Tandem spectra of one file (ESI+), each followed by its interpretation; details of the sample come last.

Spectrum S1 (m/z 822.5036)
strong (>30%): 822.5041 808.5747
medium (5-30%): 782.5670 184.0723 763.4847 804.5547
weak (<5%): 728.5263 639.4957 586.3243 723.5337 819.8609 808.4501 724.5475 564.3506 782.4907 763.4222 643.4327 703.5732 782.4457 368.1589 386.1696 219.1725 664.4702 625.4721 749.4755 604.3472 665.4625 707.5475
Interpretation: Ion formula probably C46H74NNaO8P+. Another ion of the same compound would help confirm this. Retention 321 s.

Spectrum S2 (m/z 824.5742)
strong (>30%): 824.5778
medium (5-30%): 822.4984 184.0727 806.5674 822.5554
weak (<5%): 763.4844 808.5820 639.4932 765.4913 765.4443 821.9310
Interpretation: Ion formula probably C46H83NO9P+. A better scan would help confirm this. (p = 0.77). Retention 321 s.
Peak assignments: 824.5778 = precursor | 806.5674 = C46H81NO8P+ (H2O lost) | 639.4932 = C34H72O8P+ | 184.0727 = C5H15NO4P+

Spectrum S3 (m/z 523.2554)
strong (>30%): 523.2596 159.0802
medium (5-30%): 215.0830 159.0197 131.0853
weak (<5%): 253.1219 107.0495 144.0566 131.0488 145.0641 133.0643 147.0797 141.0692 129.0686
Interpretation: Small ions: 131.0853 C10H11+, 107.0495 C7H7O+. Retention 324 s.

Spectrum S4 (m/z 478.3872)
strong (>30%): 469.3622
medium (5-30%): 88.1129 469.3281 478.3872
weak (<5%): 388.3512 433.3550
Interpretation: Ion formula probably C29H52NO4+. A better scan would help confirm this. Much of the strong signal is not assigned to this ion. Retention 328 s.

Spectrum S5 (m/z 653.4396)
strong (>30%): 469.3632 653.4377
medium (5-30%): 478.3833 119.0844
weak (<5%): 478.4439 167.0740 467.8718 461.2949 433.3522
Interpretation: Ion formula probably C40H61O7+. Another ion of the same compound would help confirm this. Retention 328 s.

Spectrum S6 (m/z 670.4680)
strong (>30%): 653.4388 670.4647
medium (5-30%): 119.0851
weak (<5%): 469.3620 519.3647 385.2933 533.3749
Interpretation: Likely formula C40H60O7 ([M+NH4]+, ion C40H64NO7+). (p = 0.79). Retention 328 s.
Possible structures for C40H60O7 [M+NH4]+ (probability): CCCCCCCCCCCCCCCCCC(=O)OCC(O)C1OC(c2ccc(C)cc2)OC2COC(c3ccc(C)cc3)OC21: 0.30 | CCCCCCCCCCCCCCCCCC(=O)OCC(O)C1OC(c2ccc(C)c(C)c2)OC2COC(c3ccccc3)OC21 (in silico): 0.03 | CCCCCCCCCCCCCCCC(=O)OCC(O)C1OC(c2ccc(CC)cc2)OC2COC(c3ccc(CC)cc3)OC21 (in silico): 0.03 | something else: 0.64
Peak assignments: 670.4647 = precursor | 653.4388 = C40H61O7+ (NH3 lost) | 519.3647 = C31H51O6+ | 119.0851 = C9H11+

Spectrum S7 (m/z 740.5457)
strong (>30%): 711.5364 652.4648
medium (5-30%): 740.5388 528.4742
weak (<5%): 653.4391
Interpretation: Candidate ion formulas, none certain: C38H79NO10P+ (96% of fragment height). Retention 329 s.

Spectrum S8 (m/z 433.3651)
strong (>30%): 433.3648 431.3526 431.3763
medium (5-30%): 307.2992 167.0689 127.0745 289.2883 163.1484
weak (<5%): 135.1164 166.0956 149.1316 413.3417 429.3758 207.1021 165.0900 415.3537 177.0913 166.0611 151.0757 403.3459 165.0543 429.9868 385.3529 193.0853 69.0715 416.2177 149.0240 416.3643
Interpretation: Small ions: 163.1484 C12H19+, 149.1316 C11H17+, 135.1164 C10H15+. Retention 331 s.

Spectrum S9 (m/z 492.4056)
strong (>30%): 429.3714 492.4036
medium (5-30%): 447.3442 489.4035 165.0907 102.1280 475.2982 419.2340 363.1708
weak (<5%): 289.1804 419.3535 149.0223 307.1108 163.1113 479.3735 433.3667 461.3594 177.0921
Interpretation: Candidate ion formulas, none certain: C30H54NO4+ (59% of fragment height). The first would be C30H53NO4 as [M+H]+. Assuming C30H54NO4+: peaks explained: 447.3442 C28H47O4+, 429.3714 C29H49O2+, 165.0907 C10H13O2+, 102.1280 C6H16N+. Retention 331 s.

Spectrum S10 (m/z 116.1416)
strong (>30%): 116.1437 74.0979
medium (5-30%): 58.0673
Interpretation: Ion formula probably C7H18N+. Retention 335 s.

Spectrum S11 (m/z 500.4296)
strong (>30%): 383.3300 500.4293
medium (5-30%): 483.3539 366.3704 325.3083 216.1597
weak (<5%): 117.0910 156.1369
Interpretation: Candidate ion formulas, none certain: C29H58NO5+ (50% of fragment height). Assuming C29H58NO5+: fragment formulas: 383.3300 C27H43O+, 325.3083 C21H41O2+, 216.1597 C11H22NO3+. Retention 336 s.

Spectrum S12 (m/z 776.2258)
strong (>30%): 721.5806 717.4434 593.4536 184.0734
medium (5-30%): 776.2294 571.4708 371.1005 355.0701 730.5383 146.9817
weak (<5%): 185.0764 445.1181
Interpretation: Likely siloxane background ion. A better scan would help confirm this. (p = 0.92). Retention 337 s.

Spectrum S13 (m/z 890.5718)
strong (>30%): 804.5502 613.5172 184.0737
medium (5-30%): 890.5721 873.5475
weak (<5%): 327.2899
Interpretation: Ion formula probably C46H85NO13P+. Class: Glycerophospholipids. (p = 0.88). Retention 337 s.
Peak assignments: 890.5721 = precursor | 873.5475 = C46H82O13P+ (NH3 lost) | 613.5172 = C40H69O4+ | 327.2899 = C20H39O3+ | 184.0737 = C5H15NO4P+

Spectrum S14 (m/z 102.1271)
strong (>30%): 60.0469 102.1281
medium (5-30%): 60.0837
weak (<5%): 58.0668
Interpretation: Ion formula probably C6H16N+. Retention 338 s.

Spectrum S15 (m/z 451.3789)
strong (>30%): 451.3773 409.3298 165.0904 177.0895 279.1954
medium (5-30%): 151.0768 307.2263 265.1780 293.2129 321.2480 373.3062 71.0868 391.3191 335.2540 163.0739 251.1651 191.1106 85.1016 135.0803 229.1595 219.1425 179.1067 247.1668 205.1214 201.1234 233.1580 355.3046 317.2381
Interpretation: Small ions: 85.1016 C6H13+. Retention 338 s.

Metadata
Sample origin: Mus musculus
Preparation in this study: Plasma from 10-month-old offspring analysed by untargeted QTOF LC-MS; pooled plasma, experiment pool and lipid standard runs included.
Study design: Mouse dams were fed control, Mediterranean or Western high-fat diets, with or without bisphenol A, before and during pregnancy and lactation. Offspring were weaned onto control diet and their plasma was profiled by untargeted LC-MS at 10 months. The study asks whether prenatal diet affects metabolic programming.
Time: 10 months
Treatment: maternal Western diet plus BPA
Material: plasma
Title: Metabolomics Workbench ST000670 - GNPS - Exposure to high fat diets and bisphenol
